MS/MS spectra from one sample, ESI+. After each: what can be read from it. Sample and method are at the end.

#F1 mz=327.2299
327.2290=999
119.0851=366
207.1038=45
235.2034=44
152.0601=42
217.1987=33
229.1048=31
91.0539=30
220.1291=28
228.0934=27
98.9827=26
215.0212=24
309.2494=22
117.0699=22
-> C20H32NaO2+; most likely C20H32O2 as [M+Na]+. No structure assigned. Elutes at 111 s.
Assigned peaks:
  91.0539 C7H7+
  117.0699 C9H9+
  119.0851 C9H11+
  235.2034 C14H28NaO+ loss of C6H4O
  327.2290 C20H32NaO2+ precursor

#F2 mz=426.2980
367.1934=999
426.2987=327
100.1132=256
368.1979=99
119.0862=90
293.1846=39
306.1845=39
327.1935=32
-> Low-mass fragments fit 119.0862 C9H11+, 100.1132 C6H14N+. Elutes at 97 s.

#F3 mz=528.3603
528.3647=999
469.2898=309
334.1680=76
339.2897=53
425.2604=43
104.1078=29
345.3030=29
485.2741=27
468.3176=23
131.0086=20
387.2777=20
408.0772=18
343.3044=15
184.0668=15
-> Neutral losses: C3H9N to 469.2898. Low-mass fragments fit 104.1078 C5H14NO+. Elutes at 117 s.

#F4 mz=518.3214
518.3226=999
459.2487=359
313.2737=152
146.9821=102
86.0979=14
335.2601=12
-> Tentatively the lipid LPC 16:0 (C24H50NO7P, [M+Na]+). Elutes at 94 s.
Assigned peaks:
  146.9821 C2H5NaO4P+
  313.2737 C19H37O3+
  459.2487 C21H41NaO7P+ loss of C3H9N
  518.3226 C24H50NNaO7P+ precursor

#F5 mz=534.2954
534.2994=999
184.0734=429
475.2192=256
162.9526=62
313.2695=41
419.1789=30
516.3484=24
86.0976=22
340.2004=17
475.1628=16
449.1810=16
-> Tentatively the lipid LPC 16:0 (C24H50NO7P, [M+K]+). This ion alone may not settle the call. Elutes at 94 s.

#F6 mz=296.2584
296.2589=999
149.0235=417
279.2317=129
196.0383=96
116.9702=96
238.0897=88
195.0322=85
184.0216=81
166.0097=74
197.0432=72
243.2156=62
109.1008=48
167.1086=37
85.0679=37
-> Ion formula probably C18H34NO2+. Elutes at 93 s.

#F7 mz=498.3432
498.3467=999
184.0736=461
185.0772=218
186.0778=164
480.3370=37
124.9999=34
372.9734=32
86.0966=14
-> Ion formula probably C24H51NO7P+. What was isolated is the M+2 isotope of that ion. Elutes at 94 s.

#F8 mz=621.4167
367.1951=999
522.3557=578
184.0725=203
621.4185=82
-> Ranked ion formulas (unconfirmed): C32H61O11+ (90% of fragment height). Elutes at 102 s.

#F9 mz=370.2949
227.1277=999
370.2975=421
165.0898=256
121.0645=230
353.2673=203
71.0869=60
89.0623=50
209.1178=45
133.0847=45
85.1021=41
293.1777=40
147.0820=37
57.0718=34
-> Ion formula probably C21H40NO4+. This spectrum alone may not be enough to confirm it. Elutes at 98 s.
Assigned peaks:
  85.1021 C6H13+
  121.0645 C8H9O+
  227.1277 C12H19O4+
  353.2673 C21H37O4+ loss of NH3
  370.2975 C21H40NO4+ precursor

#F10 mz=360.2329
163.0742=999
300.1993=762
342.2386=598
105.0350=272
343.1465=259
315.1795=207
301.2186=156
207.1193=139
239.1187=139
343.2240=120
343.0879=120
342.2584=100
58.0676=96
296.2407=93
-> No confident match or formula. Elutes at 96 s.

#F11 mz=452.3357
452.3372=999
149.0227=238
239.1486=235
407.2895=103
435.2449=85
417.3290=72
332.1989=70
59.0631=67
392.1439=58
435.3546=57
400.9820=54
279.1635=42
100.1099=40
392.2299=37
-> Ion formula probably C26H46NO5+. Elutes at 112 s.

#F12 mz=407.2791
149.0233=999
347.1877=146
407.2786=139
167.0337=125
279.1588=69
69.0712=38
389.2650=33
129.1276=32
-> C24H39O5+; most likely C24H38O5 as [M+H]+. No structure assigned. Class: Benzene and substituted derivatives. Elutes at 109 s.
Structure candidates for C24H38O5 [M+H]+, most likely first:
  CCCCC(CC)COC(=O)c1ccccc1C(=O)OCC(CC)CC(O)CC 0.05
  CCCCCCCCOC(=O)c1ccccc1C(=O)OCCCCCCCCO (in silico) 0.05
  not listed 0.90
Assigned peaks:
  149.0233 C8H5O3+
  167.0337 C8H7O4+
  279.1588 C16H23O4+
  407.2786 C24H39O5+ precursor

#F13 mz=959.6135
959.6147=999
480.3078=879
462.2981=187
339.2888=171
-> Ion formula probably C46H93N2O14P2+. Elutes at 118 s.
Assigned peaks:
  339.2888 C21H39O3+
  480.3078 C23H47NO7P+
  959.6147 C46H93N2O14P2+ precursor

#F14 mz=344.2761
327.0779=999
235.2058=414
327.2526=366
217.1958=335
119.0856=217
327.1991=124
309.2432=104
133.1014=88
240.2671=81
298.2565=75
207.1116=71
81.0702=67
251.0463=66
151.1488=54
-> Low-mass fragments fit 133.1014 C10H13+, 119.0856 C9H11+, 81.0702 C6H9+. Elutes at 111 s.

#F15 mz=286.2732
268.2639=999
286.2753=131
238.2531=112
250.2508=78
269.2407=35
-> C17H36NO2+; most likely C17H35NO2 as [M+H]+. No structure assigned. Class: Organooxygen compounds. Elutes at 96 s.
Assigned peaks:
  238.2531 C16H32N+ loss of CH4O2
  268.2639 C17H34NO+ loss of H2O
  286.2753 C17H36NO2+ precursor

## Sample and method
Source: Homo sapiens
This injection: strain: Huh-7; material: cultured liver cells; method: positive mode QTOF
Title: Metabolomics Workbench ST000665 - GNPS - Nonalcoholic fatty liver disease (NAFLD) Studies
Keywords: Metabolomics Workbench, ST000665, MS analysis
